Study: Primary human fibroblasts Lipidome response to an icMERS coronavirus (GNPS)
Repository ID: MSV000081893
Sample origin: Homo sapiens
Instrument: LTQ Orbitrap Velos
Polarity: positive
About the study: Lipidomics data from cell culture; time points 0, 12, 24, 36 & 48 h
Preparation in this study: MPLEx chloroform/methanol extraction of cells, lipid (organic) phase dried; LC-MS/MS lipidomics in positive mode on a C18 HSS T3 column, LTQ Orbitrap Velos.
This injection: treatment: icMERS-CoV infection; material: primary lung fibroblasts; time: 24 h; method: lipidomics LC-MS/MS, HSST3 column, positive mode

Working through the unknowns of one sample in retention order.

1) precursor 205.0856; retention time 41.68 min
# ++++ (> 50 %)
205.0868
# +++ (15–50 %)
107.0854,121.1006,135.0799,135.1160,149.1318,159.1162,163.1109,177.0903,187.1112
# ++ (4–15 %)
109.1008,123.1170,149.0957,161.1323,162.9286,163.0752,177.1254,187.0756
The ion is C12H13O3+.

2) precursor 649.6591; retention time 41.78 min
# ++++ (> 50 %)
312.3253 [C20H42NO+]
# ++ (4–15 %)
338.3580,589.5847,631.6335,632.6565
Tentative composition C42H85N2O2+. Confidence 0.77.

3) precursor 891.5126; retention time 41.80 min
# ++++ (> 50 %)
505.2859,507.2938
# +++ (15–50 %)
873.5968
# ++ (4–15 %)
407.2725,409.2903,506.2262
C50H77NaO10P+; most likely C50H77O10P as [M+Na]+. No structure assigned. Class: Glycerophospholipids. A better scan would help confirm this. Confidence 0.74.

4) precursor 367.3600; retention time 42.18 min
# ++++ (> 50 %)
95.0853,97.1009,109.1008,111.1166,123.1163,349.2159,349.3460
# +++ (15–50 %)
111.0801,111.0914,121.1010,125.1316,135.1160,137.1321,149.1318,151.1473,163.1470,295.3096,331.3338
Low-mass fragments fit 163.1470 C12H19+, 151.1473 C11H19+, 149.1318 C11H17+, 137.1321 C10H17+, 135.1160 C10H15+, 125.1316 C9H17+, 123.1163 C9H15+, 121.1010 C9H13+, 111.1166 C8H15+, 111.0914 C6H11N2+, 109.1008 C8H13+, 97.1009 C7H13+, 95.0853 C7H11+.

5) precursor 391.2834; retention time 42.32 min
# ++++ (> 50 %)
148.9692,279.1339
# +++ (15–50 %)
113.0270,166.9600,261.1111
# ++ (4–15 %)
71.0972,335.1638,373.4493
Tentative composition C24H39O4+. A better scan would help confirm this. Some main peaks are unassigned, so the spectrum may be mixed.

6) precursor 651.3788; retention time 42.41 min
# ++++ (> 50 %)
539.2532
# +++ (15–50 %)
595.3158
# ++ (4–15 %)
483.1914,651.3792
Losses from the precursor: C4H8 to 595.3158. Tentative formulas, best first: C39H56O6P+ (score 0.30, explains 100%).

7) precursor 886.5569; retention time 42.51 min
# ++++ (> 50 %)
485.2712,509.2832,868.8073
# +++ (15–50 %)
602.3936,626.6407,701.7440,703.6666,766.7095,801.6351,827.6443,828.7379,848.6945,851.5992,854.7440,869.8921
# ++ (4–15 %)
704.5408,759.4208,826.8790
Tentative composition C50H81NO10P+. This ion alone may not settle the call.

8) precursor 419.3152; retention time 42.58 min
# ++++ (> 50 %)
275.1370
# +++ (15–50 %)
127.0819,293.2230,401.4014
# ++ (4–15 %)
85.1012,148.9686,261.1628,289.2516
The ion is C26H43O4+. A better scan would help confirm this. Some main peaks are unassigned, so the spectrum may be mixed.

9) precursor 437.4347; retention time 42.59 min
# ++++ (> 50 %)
97.1011 [C7H13+],109.1010 [C8H13+],111.1166 [C8H15+],123.1166 [C9H15+],137.1321 [C10H17+],151.1477 [C11H19+]
# +++ (15–50 %)
95.0854 [C7H11+],125.1321 [C9H17+],127.1115 [C8H15O+],149.1321 [C11H17+],165.1633 [C12H21+],191.1789 [C14H23+]
# ++ (4–15 %)
139.1478 [C10H19+],177.1634 [C13H21+],179.1789 [C13H23+],193.1944 [C14H25+],233.2256 [C17H29+],381.2904
C29H57O2+; most likely C29H56O2 as [M+H]+. No structure assigned. Confidence 0.86.

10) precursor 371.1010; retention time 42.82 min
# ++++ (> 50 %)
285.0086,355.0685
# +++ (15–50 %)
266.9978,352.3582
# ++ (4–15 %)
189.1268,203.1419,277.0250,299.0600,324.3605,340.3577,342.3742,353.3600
Reads as siloxane background ion. Confidence 0.95.

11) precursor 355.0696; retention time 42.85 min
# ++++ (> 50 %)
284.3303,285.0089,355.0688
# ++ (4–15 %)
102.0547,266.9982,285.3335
Reads as siloxane background ion. Confidence 0.95.

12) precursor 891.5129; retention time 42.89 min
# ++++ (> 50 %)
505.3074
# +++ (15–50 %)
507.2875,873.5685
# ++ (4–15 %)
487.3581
C50H77NaO10P+; most likely C50H77O10P as [M+Na]+. No structure assigned. A better scan would help confirm this. Confidence 0.74.

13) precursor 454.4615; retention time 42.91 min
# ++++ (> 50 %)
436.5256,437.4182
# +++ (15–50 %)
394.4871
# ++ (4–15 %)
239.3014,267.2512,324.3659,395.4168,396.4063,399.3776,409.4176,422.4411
Tentative composition C29H60NO2+. A better scan would help confirm this. Some main peaks are unassigned, so the spectrum may be mixed.

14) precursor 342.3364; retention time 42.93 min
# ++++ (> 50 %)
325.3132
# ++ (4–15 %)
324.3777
Tentative composition C21H44NO2+. A better scan would help confirm this.

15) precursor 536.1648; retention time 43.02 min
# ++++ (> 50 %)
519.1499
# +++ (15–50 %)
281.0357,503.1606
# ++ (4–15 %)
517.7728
Reads as siloxane background ion. A better scan would help confirm this. Confidence 0.93.

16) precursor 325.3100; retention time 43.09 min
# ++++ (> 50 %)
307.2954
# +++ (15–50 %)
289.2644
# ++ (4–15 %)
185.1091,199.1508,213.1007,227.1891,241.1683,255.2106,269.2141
The ion is C21H41O2+. A better scan would help confirm this.

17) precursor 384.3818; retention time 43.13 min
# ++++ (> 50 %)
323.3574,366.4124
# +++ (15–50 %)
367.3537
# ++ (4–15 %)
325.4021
Tentative composition C24H50NO2+.

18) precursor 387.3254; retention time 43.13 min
# ++++ (> 50 %)
387.3244 [C26H43O2+ (precursor)]
# +++ (15–50 %)
201.1268 [C14H17O+]
# ++ (4–15 %)
173.0956 [C12H13O+],331.1453
# + (≤ 4 %)
149.0593 [C9H9O2+],219.1372 [C14H19O2+],243.1736 [C17H23O+]
Tentative composition C26H43O2+. Confidence 0.64.

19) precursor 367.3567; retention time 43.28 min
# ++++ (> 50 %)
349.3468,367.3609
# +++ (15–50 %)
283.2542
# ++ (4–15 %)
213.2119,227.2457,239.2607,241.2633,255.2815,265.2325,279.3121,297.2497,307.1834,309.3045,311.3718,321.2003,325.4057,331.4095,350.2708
Losses from the precursor: H2O to 349.3468. Tentative formulas, best first: C24H47O2+ (score 0.57, explains 17%). If right, neutral C24H46O2, [M+H]+.

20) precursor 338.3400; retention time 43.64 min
# ++++ (> 50 %)
338.3410 [C22H44NO+ (precursor)]
# +++ (15–50 %)
303.3040 [C22H39+ loss of H2O + NH3],321.3145 [C22H41O+ loss of NH3]
# ++ (4–15 %)
95.0855 [C7H11+],97.1011 [C7H13+],100.0756 [C5H10NO+],109.1010 [C8H13+],111.1167 [C8H15+],114.0912 [C6H12NO+],121.1009 [C9H13+],123.1166 [C9H15+],128.1068 [C7H14NO+],135.1165 [C10H15+],142.1224 [C8H16NO+],149.1321 [C11H17+],163.1478 [C12H19+]
# + (≤ 4 %)
125.0959 [C8H13O+],156.1380 [C9H18NO+]
Tentatively the lipid FA 22:1 amide (C22H43NO, [M+H]+). Confidence 0.60.

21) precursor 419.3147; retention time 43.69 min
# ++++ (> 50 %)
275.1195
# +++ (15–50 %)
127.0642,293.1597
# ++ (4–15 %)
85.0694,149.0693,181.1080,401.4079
The ion is C26H43O4+. A better scan would help confirm this. Some main peaks are unassigned, so the spectrum may be mixed.

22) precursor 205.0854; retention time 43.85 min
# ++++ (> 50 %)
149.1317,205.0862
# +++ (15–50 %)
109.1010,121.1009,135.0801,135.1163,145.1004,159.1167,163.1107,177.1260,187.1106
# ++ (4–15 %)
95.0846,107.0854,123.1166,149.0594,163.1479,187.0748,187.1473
The ion is C12H13O3+. A better scan would help confirm this.

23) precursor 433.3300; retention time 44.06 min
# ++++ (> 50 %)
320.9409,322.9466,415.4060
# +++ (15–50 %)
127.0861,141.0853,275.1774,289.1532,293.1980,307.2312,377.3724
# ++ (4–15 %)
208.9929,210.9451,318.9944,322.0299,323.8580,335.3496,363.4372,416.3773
Tentative composition C27H45O4+. A better scan would help confirm this. Some main peaks are unassigned, so the spectrum may be mixed.

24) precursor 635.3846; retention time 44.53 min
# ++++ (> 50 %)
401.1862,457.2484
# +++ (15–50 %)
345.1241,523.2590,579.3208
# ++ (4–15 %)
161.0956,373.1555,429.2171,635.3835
Losses from the precursor: C4H8 to 579.3208. Tentative formulas, best first: C39H56O5P+ (score 0.21, explains 100%).

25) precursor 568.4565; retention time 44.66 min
# ++++ (> 50 %)
368.3509 [C23H46NO2+]
# +++ (15–50 %)
123.1165 [C9H15+],568.4542 [C33H62NO6+ (precursor)]
# ++ (4–15 %)
311.2935 [C20H39O2+],394.3667 [C25H48NO2+]
C33H62NO6+; most likely C33H61NO6 as [M+H]+. No structure assigned. Confidence 0.83.
Structure candidates for C33H61NO6 [M+H]+, most likely first: CCCCCCCCCCCCCCCCCC(=O)OCCN1C(C)(C)CC(OC(=O)CCC(=O)O)CC1(C)C (in silico): 0.21 | something else: 0.79
